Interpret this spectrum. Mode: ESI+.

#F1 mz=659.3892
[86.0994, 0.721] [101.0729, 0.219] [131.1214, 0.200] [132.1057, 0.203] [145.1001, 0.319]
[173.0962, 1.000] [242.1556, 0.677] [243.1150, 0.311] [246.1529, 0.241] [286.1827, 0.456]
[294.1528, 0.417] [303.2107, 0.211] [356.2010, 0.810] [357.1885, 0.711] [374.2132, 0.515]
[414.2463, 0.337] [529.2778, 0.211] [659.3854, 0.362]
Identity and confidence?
Small ions: 101.0729 C4H9N2O+. Retention 182 s.

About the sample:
Sample origin: Homo sapiens
MS platform: maXis
Preparation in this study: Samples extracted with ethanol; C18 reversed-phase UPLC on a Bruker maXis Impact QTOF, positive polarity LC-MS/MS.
This injection: material: feces; method: C18 RP-UPLC maXis Impact positive mode; clinical group: healthy late preterm infant
Keywords: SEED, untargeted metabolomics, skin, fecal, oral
